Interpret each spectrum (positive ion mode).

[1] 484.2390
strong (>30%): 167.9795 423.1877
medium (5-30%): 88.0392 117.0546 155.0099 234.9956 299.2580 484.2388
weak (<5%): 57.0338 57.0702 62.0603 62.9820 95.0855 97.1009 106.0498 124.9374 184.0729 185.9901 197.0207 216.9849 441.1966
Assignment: Fragments with one fitting formula: 117.0546 C5H9O3+, 88.0392 C3H6NO2+. Retention 6.6 min.

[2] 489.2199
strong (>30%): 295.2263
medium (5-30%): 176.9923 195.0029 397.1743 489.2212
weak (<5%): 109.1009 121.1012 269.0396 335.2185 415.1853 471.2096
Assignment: Tentative composition C21H39NaO9P+. This ion alone may not settle the call. (p = 0.76). Retention 6.6 min.
Fragment ions: 176.9923 = C3H7NaO5P+ | 195.0029 = C3H9NaO6P+ | 269.0396 = C6H15NaO8P+ | 295.2263 = C18H31O3+ | 397.1743 = C18H31NaO6P+ loss of C3H8O3 | 489.2212 = C21H39NaO9P+ (precursor)

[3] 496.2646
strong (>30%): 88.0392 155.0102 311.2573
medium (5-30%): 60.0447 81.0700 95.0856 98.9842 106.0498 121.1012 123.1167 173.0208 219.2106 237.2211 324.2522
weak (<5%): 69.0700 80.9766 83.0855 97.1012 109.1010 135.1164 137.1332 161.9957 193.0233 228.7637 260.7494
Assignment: Tentatively the lipid LPS 16:1 (C22H42NO9P, [M+H]+). (p = 0.54). Retention 6.6 min.
Fragment ions: 60.0447 = C2H6NO+ | 81.0700 = C6H9+ | 88.0392 = C3H6NO2+ | 95.0856 = C7H11+ | 98.9842 = H4O4P+ | 106.0498 = C3H8NO3+ | 121.1012 = C9H13+ | 123.1167 = C9H15+ | 155.0102 = C3H8O5P+ | 173.0208 = C3H10O6P+ | 219.2106 = C16H27+ | 237.2211 = C16H29O+ | 311.2573 = C19H35O3+ | 324.2522 = C19H34NO3+

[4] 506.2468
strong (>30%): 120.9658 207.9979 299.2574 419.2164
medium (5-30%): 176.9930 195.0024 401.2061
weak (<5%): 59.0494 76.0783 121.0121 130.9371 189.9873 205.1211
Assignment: Tentatively the lipid LPS 15:0 (C21H42NO9P, [M+Na]+). (p = 0.66). Retention 6.8 min.
Fragment ions: 176.9930 = C3H7NaO5P+ | 189.9873 = C3H6NNaO5P+ | 195.0024 = C3H9NaO6P+ | 207.9979 = C3H8NNaO6P+ | 299.2574 = C18H35O3+ | 401.2061 = C18H35NaO6P+ | 419.2164 = C18H37NaO7P+ loss of C3H5NO2

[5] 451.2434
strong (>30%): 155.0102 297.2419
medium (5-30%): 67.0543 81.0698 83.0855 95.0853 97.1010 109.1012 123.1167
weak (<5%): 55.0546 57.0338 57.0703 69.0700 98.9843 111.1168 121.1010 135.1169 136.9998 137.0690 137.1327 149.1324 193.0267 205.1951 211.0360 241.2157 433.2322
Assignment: Tentatively the lipid LPG 15:1 (C21H41O9P, [M+H-H2O]+). (p = 0.67). Retention 6.8 min.
Fragment ions: 67.0543 = C5H7+ | 81.0698 = C6H9+ | 83.0855 = C6H11+ | 95.0853 = C7H11+ | 97.1010 = C7H13+ | 109.1012 = C8H13+ | 123.1167 = C9H15+ | 136.9998 = C3H6O4P+ | 155.0102 = C3H8O5P+ | 297.2419 = C18H33O3+

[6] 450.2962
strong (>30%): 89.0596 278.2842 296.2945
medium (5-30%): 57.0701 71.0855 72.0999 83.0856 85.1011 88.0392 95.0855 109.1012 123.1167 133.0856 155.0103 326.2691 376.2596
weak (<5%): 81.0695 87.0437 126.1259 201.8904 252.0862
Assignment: Tentative composition C22H45NO6P+. (p = 0.84). Retention 7.0 min.
Fragment ions: 57.0701 = C4H9+ | 71.0855 = C5H11+ | 81.0695 = C6H9+ | 83.0856 = C6H11+ | 85.1011 = C6H13+ | 87.0437 = C4H7O2+ | 88.0392 = C3H6NO2+ | 95.0855 = C7H11+ | 109.1012 = C8H13+ | 123.1167 = C9H15+ | 155.0103 = C3H8O5P+ | 278.2842 = C19H36N+ | 296.2945 = C19H38NO+ | 326.2691 = C19H36NO3+ | 376.2596 = C19H39NO4P+ loss of C3H6O2

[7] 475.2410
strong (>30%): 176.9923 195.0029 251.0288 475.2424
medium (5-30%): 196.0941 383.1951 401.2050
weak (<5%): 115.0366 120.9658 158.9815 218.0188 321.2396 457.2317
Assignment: Tentative composition C21H41NaO8P+. Class: Glycerophospholipids. (p = 0.74). Retention 7.2 min.
Fragment ions: 176.9923 = C3H7NaO5P+ | 195.0029 = C3H9NaO6P+ | 251.0288 = C6H13NaO7P+ | 383.1951 = C18H33NaO5P+ loss of C3H8O3 | 401.2050 = C18H35NaO6P+ loss of C3H6O2 | 475.2424 = C21H41NaO8P+ (precursor)

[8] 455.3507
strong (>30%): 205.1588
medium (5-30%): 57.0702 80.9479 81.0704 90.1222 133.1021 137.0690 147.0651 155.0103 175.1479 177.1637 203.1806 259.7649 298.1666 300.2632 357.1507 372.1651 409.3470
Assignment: Tentative composition C30H47O3+. (p = 0.82). Retention 7.4 min.
Fragment ions: 57.0702 = C4H9+ | 81.0704 = C6H9+ | 133.1021 = C10H13+ | 175.1479 = C13H19+ | 177.1637 = C13H21+ | 205.1588 = C14H21O+ | 409.3470 = C29H45O+ loss of CH2O2

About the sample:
Species: Hylobates lar
MS platform: Q Exactive
Preparation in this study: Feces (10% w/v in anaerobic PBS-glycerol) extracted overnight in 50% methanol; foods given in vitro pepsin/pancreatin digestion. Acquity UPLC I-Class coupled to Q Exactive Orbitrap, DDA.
Method: LC-MS/MS, Q Exactive, DDA
Extract: 50% methanol
Material: feces
Title: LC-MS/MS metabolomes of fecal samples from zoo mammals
